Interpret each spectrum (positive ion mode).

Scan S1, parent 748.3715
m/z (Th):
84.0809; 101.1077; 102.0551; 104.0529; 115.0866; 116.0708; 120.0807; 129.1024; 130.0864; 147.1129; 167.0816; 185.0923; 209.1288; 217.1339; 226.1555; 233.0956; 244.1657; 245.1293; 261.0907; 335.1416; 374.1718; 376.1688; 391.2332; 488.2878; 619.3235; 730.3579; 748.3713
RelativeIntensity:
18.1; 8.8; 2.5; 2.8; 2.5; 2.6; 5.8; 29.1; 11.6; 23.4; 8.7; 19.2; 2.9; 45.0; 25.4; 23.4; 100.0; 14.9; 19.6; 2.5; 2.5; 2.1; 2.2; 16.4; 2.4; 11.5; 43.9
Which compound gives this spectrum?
[M+H]+ of C35H53N7O9S; probably CSCCC(NC(=O)C(N)CCC(=O)O)C(=O)N1CCCC1C(=O)NC(Cc1ccccc1)C(=O)N1CCCC1C(=O)NC(CCCCN)C(=O)O or a near isomer. Likely class: Polypeptides. RT = 2.3 min.
Possible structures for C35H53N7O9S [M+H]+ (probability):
- 78% CSCCC(NC(=O)C(N)CCC(=O)O)C(=O)N1CCCC1C(=O)NC(Cc1ccccc1)C(=O)N1CCCC1C(=O)NC(CCCCN)C(=O)O
- 22% not listed
Assigned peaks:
- 84.0809 = C5H10N+
- 101.1077 = C5H13N2+
- 120.0807 = C8H10N+
- 129.1024 = C6H13N2O+
- 130.0864 = C6H12NO2+
- 147.1129 = C6H15N2O2+
- 167.0816 = C8H11N2O2+
- 185.0923 = C8H13N2O3+
- 217.1339 = C13H17N2O+
- 226.1555 = C11H20N3O2+
- 244.1657 = C11H22N3O3+
- 245.1293 = C14H17N2O2+
- 730.3579 = C35H52N7O8S+ (H2O lost)
- 748.3713 = C35H54N7O9S+ (precursor)

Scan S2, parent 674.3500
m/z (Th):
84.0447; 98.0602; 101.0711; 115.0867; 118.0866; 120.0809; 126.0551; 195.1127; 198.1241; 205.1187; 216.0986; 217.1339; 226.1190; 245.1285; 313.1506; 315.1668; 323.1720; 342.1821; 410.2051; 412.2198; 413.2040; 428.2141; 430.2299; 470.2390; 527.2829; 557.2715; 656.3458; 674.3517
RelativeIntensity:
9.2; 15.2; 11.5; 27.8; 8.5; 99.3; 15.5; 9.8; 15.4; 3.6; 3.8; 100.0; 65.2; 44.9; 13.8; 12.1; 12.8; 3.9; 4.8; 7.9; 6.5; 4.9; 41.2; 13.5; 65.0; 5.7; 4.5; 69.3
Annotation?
[M+H]+ of C32H47N7O9; probably CC(C)C(NC(=O)C(CO)NC(=O)C(CCC(N)=O)NC(=O)C1CCCN1C(=O)C1CCCN1C(=O)C(N)Cc1ccccc1)C(=O)O or a near isomer. Likely class: Polypeptides. RT = 2.4 min.
Possible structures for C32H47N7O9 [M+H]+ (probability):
- 75% CC(C)C(NC(=O)C(CO)NC(=O)C(CCC(N)=O)NC(=O)C1CCCN1C(=O)C1CCCN1C(=O)C(N)Cc1ccccc1)C(=O)O
- 25% not listed
Assigned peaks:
- 84.0447 = C4H6NO+
- 98.0602 = C5H8NO+
- 101.0711 = C4H9N2O+
- 115.0867 = C5H11N2O+
- 118.0866 = C5H12NO2+
- 120.0809 = C8H10N+
- 126.0551 = C6H8NO2+
- 195.1127 = C10H15N2O2+
- 198.1241 = C9H16N3O2+
- 217.1339 = C13H17N2O+
- 226.1190 = C10H16N3O3+
- 245.1285 = C14H17N2O2+
- 315.1668 = C13H23N4O5+
- 323.1720 = C15H23N4O4+
- 412.2198 = C18H30N5O6+
- 413.2040 = C18H29N4O7+
- 428.2141 = C18H30N5O7+
- 430.2299 = C18H32N5O7+
- 527.2829 = C23H39N6O8+
- 557.2715 = C27H37N6O7+
- 674.3517 = C32H48N7O9+ (precursor)

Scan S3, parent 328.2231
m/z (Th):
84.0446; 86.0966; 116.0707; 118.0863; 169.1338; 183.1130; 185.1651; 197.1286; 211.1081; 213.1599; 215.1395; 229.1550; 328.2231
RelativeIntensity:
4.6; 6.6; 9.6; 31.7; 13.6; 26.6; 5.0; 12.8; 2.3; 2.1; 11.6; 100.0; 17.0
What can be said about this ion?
[M+H]+ of C16H29N3O4; a weak lead is Ile-Pro-Val, CCC(C)C(N)C(=O)N1CCCC1C(=O)NC(C(=O)O)C(C)C or something close to it. RT = 1.9 min.
Possible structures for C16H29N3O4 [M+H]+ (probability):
- 29% CCC(C)C(NC(=O)C1CCCN1C(=O)C(N)C(C)C)C(=O)O
- 26% Diprotin B, CC(C)CC(NC(=O)C1CCCN1C(=O)C(N)C(C)C)C(=O)O
- 5% Ile-Pro-Val, CCC(C)C(N)C(=O)N1CCCC1C(=O)NC(C(=O)O)C(C)C
- 40% not listed
Assigned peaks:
- 84.0446 = C4H6NO+
- 86.0966 = C5H12N+
- 116.0707 = C5H10NO2+
- 118.0863 = C5H12NO2+
- 169.1338 = C9H17N2O+
- 183.1130 = C9H15N2O2+
- 185.1651 = C10H21N2O+
- 197.1286 = C10H17N2O2+
- 215.1395 = C10H19N2O3+
- 229.1550 = C11H21N2O3+ (C5H9NO lost)
- 328.2231 = C16H30N3O4+ (precursor)

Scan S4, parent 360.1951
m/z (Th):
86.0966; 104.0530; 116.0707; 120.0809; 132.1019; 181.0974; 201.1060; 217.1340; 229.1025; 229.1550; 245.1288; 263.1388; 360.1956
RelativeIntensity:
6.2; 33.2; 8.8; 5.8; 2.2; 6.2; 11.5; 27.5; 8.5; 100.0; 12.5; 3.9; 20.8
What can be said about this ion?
C16H30N3O4S+; most likely C16H29N3O4S as [M+H]+. No structure assigned. RT = 2.2 min.
Possible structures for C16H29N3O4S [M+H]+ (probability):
- 26% Met-Pro-Ile, CCC(C)C(NC(=O)C1CCCN1C(=O)C(N)CCSC)C(=O)O
- 21% Met-Pro-Leu, CSCCC(N)C(=O)N1CCCC1C(=O)NC(CC(C)C)C(=O)O
- 53% not listed
Assigned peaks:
- 86.0966 = C5H12N+
- 104.0530 = C4H10NS+
- 116.0707 = C5H10NO2+
- 120.0809 = C8H10N+
- 181.0974 = C9H13N2O2+
- 201.1060 = C9H17N2OS+
- 217.1340 = C13H17N2O+
- 229.1550 = C11H21N2O3+
- 245.1288 = C14H17N2O2+
- 360.1956 = C16H30N3O4S+ (precursor)

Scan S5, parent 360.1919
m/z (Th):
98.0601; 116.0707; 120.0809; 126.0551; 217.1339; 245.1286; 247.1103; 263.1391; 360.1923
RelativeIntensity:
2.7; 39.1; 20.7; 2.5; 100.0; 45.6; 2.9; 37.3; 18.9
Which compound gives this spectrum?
[M+H]+ of C19H25N3O4; probably Pro-Phe-Pro, O=C(NC(Cc1ccccc1)C(=O)N1CCCC1C(=O)O)C1CCCN1 or a near isomer. Likely class: Polypeptides. RT = 2.0 min.
Possible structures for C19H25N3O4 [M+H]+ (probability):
- 74% Pro-Phe-Pro, O=C(NC(Cc1ccccc1)C(=O)N1CCCC1C(=O)O)C1CCCN1
- 8% Phe-Pro-Pro, NC(Cc1ccccc1)C(=O)N1CCCC1C(=O)N1CCCC1C(=O)O
- 18% not listed
Assigned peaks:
- 116.0707 = C5H10NO2+
- 120.0809 = C8H10N+
- 217.1339 = C13H17N2O+
- 245.1286 = C14H17N2O2+
- 263.1391 = C14H19N2O3+ (C5H7NO lost)
- 360.1923 = C19H26N3O4+ (precursor)

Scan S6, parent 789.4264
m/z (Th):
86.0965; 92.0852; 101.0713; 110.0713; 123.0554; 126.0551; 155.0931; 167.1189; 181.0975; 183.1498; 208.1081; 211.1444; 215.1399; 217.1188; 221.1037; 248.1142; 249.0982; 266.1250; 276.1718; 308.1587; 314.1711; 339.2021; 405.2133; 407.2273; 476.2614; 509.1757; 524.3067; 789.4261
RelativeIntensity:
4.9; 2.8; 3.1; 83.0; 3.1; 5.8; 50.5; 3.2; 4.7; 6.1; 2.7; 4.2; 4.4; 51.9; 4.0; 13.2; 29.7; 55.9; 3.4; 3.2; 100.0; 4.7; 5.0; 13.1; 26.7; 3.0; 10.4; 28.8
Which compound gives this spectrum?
Tentative composition C36H57N10O10+. RT = 1.9 min.
Possible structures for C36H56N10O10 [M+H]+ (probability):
- 8% CC(C)CC(NC(=O)C1CCCN1C(=O)C(CCC(N)=O)NC(=O)C(N)Cc1cnc[nH]1)C(=O)N1CCCC1C(=O)N1CCCC1C(=O)NC(C(=O)O)C(C)O (in silico)
- 3% CCC(C)C(NC(=O)C1CCCN1C(=O)C(CCC(N)=O)NC(=O)C(N)Cc1cnc[nH]1)C(=O)N1CCCC1C(=O)N1CCCC1C(=O)NC(C(=O)O)C(C)O (in silico)
- 89% not listed
Assigned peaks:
- 86.0965 = C5H12N+
- 110.0713 = C5H8N3+
- 126.0551 = C6H8NO2+
- 155.0931 = C6H11N4O+
- 181.0975 = C9H13N2O2+
- 183.1498 = C10H19N2O+
- 211.1444 = C11H19N2O2+
- 215.1399 = C10H19N2O3+
- 217.1188 = C9H17N2O4+
- 266.1250 = C11H16N5O3+
- 314.1711 = C14H24N3O5+
- 789.4261 = C36H57N10O10+ (precursor)

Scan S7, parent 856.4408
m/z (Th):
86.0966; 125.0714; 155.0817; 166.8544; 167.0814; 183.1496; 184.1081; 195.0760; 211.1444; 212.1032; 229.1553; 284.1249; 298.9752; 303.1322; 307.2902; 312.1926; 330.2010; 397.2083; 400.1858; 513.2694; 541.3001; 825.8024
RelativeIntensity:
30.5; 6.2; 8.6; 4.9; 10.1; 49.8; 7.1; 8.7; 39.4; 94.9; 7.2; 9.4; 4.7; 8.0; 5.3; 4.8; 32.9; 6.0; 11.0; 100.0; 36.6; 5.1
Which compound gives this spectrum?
Tentative composition C37H62N9O14+. This scan alone may not settle the call. RT = 2.3 min.
Assigned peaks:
- 86.0966 = C5H12N+
- 125.0714 = C6H9N2O+
- 155.0817 = C7H11N2O2+
- 167.0814 = C8H11N2O2+
- 183.1496 = C10H19N2O+
- 184.1081 = C8H14N3O2+
- 195.0760 = C9H11N2O3+
- 211.1444 = C11H19N2O2+
- 212.1032 = C9H14N3O3+
- 229.1553 = C11H21N2O3+
- 298.9752 = C4H3N4O12+
- 303.1322 = C12H15N8O2+
- 330.2010 = C11H24N9O3+
- 513.2694 = C26H41O10+

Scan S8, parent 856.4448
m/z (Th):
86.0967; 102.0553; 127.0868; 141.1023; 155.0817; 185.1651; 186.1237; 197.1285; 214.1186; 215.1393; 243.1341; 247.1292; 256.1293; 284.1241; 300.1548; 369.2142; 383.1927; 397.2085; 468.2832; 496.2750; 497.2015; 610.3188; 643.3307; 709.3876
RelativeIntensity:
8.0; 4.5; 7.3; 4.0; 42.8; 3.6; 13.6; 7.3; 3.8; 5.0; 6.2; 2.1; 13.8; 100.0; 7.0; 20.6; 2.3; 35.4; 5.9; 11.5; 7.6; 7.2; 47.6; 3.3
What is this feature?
C37H62N9O14+; most likely C37H61N9O14 as [M+H]+. No structure assigned. Likely class: Carboxylic acids and derivatives. RT = 2.2 min.
Assigned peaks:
- 86.0967 = C5H12N+
- 102.0553 = C4H8NO2+
- 127.0868 = C6H11N2O+
- 155.0817 = C7H11N2O2+
- 186.1237 = C8H16N3O2+
- 197.1285 = C10H17N2O2+
- 215.1393 = C10H19N2O3+
- 243.1341 = C11H19N2O4+
- 256.1293 = C11H18N3O4+
- 284.1241 = C12H18N3O5+
- 643.3307 = C28H47N6O11+

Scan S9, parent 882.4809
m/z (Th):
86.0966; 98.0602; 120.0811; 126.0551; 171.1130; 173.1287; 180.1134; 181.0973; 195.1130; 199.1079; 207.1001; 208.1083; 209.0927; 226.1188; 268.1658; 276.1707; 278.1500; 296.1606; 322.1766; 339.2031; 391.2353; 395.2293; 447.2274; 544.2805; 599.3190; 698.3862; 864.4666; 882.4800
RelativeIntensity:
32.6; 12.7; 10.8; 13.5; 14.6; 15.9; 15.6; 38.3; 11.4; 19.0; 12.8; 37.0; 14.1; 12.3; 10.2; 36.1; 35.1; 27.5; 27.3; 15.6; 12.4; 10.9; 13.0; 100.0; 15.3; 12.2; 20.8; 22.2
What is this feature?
Small ions: 173.1287 C8H17N2O2+, 171.1130 C8H15N2O2+, 126.0551 C6H8NO2+, 120.0811 C8H10N+, 98.0602 C5H8NO+, 86.0966 C5H12N+. RT = 2.5 min

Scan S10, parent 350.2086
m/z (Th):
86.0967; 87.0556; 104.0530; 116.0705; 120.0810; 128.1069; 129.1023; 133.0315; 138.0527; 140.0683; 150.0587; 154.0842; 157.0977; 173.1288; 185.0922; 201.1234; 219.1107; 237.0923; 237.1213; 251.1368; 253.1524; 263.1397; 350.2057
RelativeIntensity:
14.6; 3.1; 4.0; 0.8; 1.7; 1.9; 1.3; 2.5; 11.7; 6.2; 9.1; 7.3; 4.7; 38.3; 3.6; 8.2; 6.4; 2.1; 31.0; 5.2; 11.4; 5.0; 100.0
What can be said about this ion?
Small ions: 173.1288 C8H17N2O2+, 157.0977 C7H13N2O2+, 87.0556 C3H7N2O+, 86.0967 C5H12N+. RT = 1.9 min

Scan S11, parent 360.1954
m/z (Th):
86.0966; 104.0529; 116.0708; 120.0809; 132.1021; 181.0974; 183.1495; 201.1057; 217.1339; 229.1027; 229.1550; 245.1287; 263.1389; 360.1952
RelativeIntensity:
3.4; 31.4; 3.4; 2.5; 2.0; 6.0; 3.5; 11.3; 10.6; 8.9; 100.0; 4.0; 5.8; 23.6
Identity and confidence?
[M+H]+ of C16H29N3O4S; a weak lead is Met-Pro-Ile, CCC(C)C(NC(=O)C1CCCN1C(=O)C(N)CCSC)C(=O)O or something close to it. RT = 2.1 min.
Possible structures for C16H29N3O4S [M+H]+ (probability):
- 14% Met-Pro-Ile, CCC(C)C(NC(=O)C1CCCN1C(=O)C(N)CCSC)C(=O)O
- 14% Met-Pro-Leu, CSCCC(N)C(=O)N1CCCC1C(=O)NC(CC(C)C)C(=O)O
- 72% not listed
Assigned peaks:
- 104.0529 = C4H10NS+
- 181.0974 = C9H13N2O2+
- 201.1057 = C9H17N2OS+
- 217.1339 = C13H17N2O+
- 229.1550 = C11H21N2O3+
- 263.1389 = C14H19N2O3+ (C2H11NOS lost)
- 360.1952 = C16H30N3O4S+ (precursor)

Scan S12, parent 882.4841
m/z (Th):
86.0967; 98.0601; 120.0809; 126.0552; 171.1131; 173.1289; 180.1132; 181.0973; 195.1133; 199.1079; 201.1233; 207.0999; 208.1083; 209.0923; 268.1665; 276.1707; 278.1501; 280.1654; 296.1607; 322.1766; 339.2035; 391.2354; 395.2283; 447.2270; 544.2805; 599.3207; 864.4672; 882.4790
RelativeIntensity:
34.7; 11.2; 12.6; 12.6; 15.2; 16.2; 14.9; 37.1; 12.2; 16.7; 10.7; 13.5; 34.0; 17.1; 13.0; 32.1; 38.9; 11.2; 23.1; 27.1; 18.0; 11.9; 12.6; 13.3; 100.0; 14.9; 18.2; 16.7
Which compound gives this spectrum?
Small ions: 173.1289 C8H17N2O2+, 171.1131 C8H15N2O2+, 126.0552 C6H8NO2+, 120.0809 C8H10N+, 98.0601 C5H8NO+, 86.0967 C5H12N+. RT = 2.5 min

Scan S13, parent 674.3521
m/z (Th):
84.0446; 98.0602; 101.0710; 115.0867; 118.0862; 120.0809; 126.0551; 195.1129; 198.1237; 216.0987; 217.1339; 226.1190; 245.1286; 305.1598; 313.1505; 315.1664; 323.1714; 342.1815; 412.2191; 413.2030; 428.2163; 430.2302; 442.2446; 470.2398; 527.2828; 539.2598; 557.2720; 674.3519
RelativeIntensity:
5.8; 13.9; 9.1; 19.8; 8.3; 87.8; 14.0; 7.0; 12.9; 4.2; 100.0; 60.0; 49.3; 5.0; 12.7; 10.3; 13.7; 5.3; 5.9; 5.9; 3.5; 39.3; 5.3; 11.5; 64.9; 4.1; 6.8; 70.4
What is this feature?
[M+H]+ of C32H47N7O9; probably CC(C)C(NC(=O)C(CO)NC(=O)C(CCC(N)=O)NC(=O)C1CCCN1C(=O)C1CCCN1C(=O)C(N)Cc1ccccc1)C(=O)O or a near isomer. Likely class: Polypeptides. RT = 2.5 min.
Possible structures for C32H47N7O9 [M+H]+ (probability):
- 75% CC(C)C(NC(=O)C(CO)NC(=O)C(CCC(N)=O)NC(=O)C1CCCN1C(=O)C1CCCN1C(=O)C(N)Cc1ccccc1)C(=O)O
- 25% not listed
Assigned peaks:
- 84.0446 = C4H6NO+
- 98.0602 = C5H8NO+
- 101.0710 = C4H9N2O+
- 115.0867 = C5H11N2O+
- 118.0862 = C5H12NO2+
- 120.0809 = C8H10N+
- 126.0551 = C6H8NO2+
- 195.1129 = C10H15N2O2+
- 198.1237 = C9H16N3O2+
- 217.1339 = C13H17N2O+
- 226.1190 = C10H16N3O3+
- 245.1286 = C14H17N2O2+
- 305.1598 = C14H25O7+
- 342.1815 = C19H24N3O3+
- 412.2191 = C18H30N5O6+
- 413.2030 = C18H29N4O7+
- 430.2302 = C18H32N5O7+
- 527.2828 = C23H39N6O8+
- 557.2720 = C27H37N6O7+
- 674.3519 = C32H48N7O9+ (precursor)

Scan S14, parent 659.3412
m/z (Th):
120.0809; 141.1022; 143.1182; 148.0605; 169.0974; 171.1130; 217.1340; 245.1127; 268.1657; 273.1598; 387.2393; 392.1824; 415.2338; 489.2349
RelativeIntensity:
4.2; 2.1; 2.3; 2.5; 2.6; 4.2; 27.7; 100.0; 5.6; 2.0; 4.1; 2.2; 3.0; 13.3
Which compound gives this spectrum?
[M+H]+ of C32H46N6O9; probably CC(NC(=O)C(N)C(C)C)C(=O)N1CCCC1C(=O)NC(Cc1ccccc1)C(=O)N1CCCC1C(=O)NC(CCC(=O)O)C(=O)O or a near isomer. Likely class: Carboxylic acids and derivatives. RT = 2.4 min.
Possible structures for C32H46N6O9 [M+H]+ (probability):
- 79% CC(NC(=O)C(N)C(C)C)C(=O)N1CCCC1C(=O)NC(Cc1ccccc1)C(=O)N1CCCC1C(=O)NC(CCC(=O)O)C(=O)O
- 21% not listed
Assigned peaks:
- 120.0809 = C8H10N+
- 171.1130 = C8H15N2O2+
- 217.1340 = C13H17N2O+
- 245.1127 = C10H17N2O5+
- 268.1657 = C13H22N3O3+
- 489.2349 = C24H33N4O7+

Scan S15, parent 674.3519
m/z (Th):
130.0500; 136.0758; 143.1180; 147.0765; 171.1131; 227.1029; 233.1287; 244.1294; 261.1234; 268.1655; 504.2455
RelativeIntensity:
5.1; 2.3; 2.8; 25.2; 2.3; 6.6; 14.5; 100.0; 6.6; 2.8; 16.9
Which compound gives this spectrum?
C30H49N7NaO9+; most likely C30H49N7O9 as [M+Na]+. No structure assigned. Likely class: Polypeptides. This ion alone may not settle the call. RT = 1.9 min.
Assigned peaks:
- 130.0500 = C5H8NO3+
- 147.0765 = C5H11N2O3+
- 227.1029 = C10H15N2O4+
- 233.1287 = C13H17N2O2+
- 261.1234 = C14H17N2O3+
- 504.2455 = C24H34N5O7+

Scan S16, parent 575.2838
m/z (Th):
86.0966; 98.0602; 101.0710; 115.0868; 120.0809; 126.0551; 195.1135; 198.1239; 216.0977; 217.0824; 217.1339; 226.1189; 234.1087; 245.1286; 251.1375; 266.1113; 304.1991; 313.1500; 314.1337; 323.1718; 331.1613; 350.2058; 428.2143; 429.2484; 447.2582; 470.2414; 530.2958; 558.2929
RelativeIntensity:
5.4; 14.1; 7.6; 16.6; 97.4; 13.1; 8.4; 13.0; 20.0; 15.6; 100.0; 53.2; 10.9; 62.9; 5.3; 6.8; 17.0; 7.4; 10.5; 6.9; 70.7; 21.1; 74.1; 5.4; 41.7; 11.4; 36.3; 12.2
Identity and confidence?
[M+H]+ of C27H38N6O8; probably NC(=O)CCC(NC(=O)C1CCCN1C(=O)C1CCCN1C(=O)C(N)Cc1ccccc1)C(=O)NC(CO)C(=O)O or a near isomer. Likely class: Polypeptides. RT = 2.0 min.
Possible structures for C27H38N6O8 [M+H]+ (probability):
- 77% NC(=O)CCC(NC(=O)C1CCCN1C(=O)C1CCCN1C(=O)C(N)Cc1ccccc1)C(=O)NC(CO)C(=O)O
- 23% not listed
Assigned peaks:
- 86.0966 = C5H12N+
- 98.0602 = C5H8NO+
- 101.0710 = C4H9N2O+
- 115.0868 = C5H11N2O+
- 120.0809 = C8H10N+
- 126.0551 = C6H8NO2+
- 195.1135 = C10H15N2O2+
- 198.1239 = C9H16N3O2+
- 216.0977 = C8H14N3O4+
- 217.0824 = C8H13N2O5+
- 217.1339 = C13H17N2O+
- 226.1189 = C10H16N3O3+
- 234.1087 = C8H16N3O5+
- 245.1286 = C14H17N2O2+
- 304.1991 = C12H26N5O4+
- 313.1500 = C13H21N4O5+
- 314.1337 = C11H18N6O5+•
- 323.1718 = C15H23N4O4+
- 331.1613 = C13H23N4O6+
- 428.2143 = C18H30N5O7+
- 470.2414 = C24H32N5O5+

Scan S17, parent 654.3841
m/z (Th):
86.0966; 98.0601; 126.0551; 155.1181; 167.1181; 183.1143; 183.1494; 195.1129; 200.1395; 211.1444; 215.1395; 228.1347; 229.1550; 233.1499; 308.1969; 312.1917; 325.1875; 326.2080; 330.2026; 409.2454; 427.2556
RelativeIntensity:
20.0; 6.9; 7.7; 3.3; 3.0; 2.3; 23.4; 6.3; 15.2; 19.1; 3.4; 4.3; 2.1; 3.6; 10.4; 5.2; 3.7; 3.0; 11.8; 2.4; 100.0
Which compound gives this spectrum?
[M+H]+ of C30H51N7O9; a weak lead is CCC(C)C(NC(=O)C(N)CC(N)=O)C(=O)N1CCCC1C(=O)N1CCCC1C(=O)NC(CC(C)C)C(=O)NC(C(=O)O)C(C)O or something close to it. Likely class: Polypeptides. RT = 2.4 min.
Possible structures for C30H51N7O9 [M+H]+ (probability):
- 51% CCC(C)C(NC(=O)C(N)CC(N)=O)C(=O)N1CCCC1C(=O)N1CCCC1C(=O)NC(CC(C)C)C(=O)NC(C(=O)O)C(C)O
- 6% CC(C)CC(NC(=O)C1CCCN1C(=O)C1CCCN1C(=O)C(CC(C)C)NC(=O)C(N)CC(N)=O)C(=O)NC(C(=O)O)C(C)O
- 3% CCC(C)C(NC(=O)C1CCCN1C(=O)C1CCCN1C(=O)C(NC(=O)C(N)CC(N)=O)C(C)CC)C(=O)NC(C(=O)O)C(C)O (in silico)
- 40% not listed
Assigned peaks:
- 86.0966 = C5H12N+
- 98.0601 = C5H8NO+
- 126.0551 = C6H8NO2+
- 183.1494 = C10H19N2O+
- 195.1129 = C10H15N2O2+
- 200.1395 = C9H18N3O2+
- 211.1444 = C11H19N2O2+
- 228.1347 = C10H18N3O3+
- 308.1969 = C16H26N3O3+
- 312.1917 = C15H26N3O4+
- 330.2026 = C15H28N3O5+
- 427.2556 = C20H35N4O6+

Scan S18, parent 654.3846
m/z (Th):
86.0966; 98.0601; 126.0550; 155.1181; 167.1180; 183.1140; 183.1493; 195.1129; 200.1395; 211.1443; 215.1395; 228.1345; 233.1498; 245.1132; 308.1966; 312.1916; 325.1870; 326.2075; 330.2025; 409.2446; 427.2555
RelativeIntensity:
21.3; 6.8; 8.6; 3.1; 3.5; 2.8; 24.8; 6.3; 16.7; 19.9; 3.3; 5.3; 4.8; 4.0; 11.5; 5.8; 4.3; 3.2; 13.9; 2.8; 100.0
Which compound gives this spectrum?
[M+H]+ of C30H51N7O9; a weak lead is CCC(C)C(NC(=O)C(N)CC(N)=O)C(=O)N1CCCC1C(=O)N1CCCC1C(=O)NC(CC(C)C)C(=O)NC(C(=O)O)C(C)O or something close to it. Likely class: Polypeptides. RT = 2.3 min.
Possible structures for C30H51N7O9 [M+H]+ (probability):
- 51% CCC(C)C(NC(=O)C(N)CC(N)=O)C(=O)N1CCCC1C(=O)N1CCCC1C(=O)NC(CC(C)C)C(=O)NC(C(=O)O)C(C)O
- 6% CC(C)CC(NC(=O)C1CCCN1C(=O)C1CCCN1C(=O)C(CC(C)C)NC(=O)C(N)CC(N)=O)C(=O)NC(C(=O)O)C(C)O
- 3% CCC(C)C(NC(=O)C1CCCN1C(=O)C1CCCN1C(=O)C(NC(=O)C(N)CC(N)=O)C(C)CC)C(=O)NC(C(=O)O)C(C)O (in silico)
- 40% not listed
Assigned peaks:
- 86.0966 = C5H12N+
- 98.0601 = C5H8NO+
- 126.0550 = C6H8NO2+
- 183.1493 = C10H19N2O+
- 195.1129 = C10H15N2O2+
- 200.1395 = C9H18N3O2+
- 211.1443 = C11H19N2O2+
- 228.1345 = C10H18N3O3+
- 233.1498 = C10H21N2O4+
- 245.1132 = C10H17N2O5+
- 308.1966 = C16H26N3O3+
- 312.1916 = C15H26N3O4+
- 330.2025 = C15H28N3O5+
- 427.2555 = C20H35N4O6+

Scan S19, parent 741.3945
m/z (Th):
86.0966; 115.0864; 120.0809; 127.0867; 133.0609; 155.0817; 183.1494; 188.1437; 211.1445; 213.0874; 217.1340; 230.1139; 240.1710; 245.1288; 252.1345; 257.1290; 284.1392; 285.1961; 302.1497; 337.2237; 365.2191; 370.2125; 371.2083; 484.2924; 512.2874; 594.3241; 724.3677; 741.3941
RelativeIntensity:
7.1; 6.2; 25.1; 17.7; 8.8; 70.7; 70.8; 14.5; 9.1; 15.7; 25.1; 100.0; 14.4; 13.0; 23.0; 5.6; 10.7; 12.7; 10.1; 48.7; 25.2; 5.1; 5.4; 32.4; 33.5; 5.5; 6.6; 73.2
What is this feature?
C36H53N8O9+; most likely C36H52N8O9 as [M+H]+. No structure assigned. RT = 2.4 min.
Possible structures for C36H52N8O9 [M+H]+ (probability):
- 47% CCC(C)C(NC(=O)C1CCCN1C(=O)CNC(=O)C1CCCN1C(=O)C(N)Cc1ccccc1)C(=O)N1CCCC1C(=O)NC(CC(N)=O)C(=O)O
- 53% not listed
Assigned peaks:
- 86.0966 = C5H12N+
- 115.0864 = C5H11N2O+
- 120.0809 = C8H10N+
- 127.0867 = C6H11N2O+
- 133.0609 = C4H9N2O3+
- 155.0817 = C7H11N2O2+
- 183.1494 = C10H19N2O+
- 188.1437 = C13H18N+
- 211.1445 = C11H19N2O2+
- 213.0874 = C9H13N2O4+
- 217.1340 = C13H17N2O+
- 230.1139 = C9H16N3O4+
- 240.1710 = C12H22N3O2+
- 245.1288 = C14H17N2O2+
- 252.1345 = C12H18N3O3+
- 257.1290 = C15H17N2O2+
- 284.1392 = C16H18N3O2+
- 285.1961 = C18H25N2O+
- 302.1497 = C16H20N3O3+
- 370.2125 = C21H28N3O3+
- 594.3241 = C27H44N7O8+
- 724.3677 = C36H50N7O9+ (NH3 lost)
- 741.3941 = C36H53N8O9+ (precursor)

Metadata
Organisms in the study include: Pseudomonas, Bacillus
Instrument: Q Exactive
Genotype: wild type
Time: 24 h
Medium: LB agar
Title: Pseud Bac timecourse 2
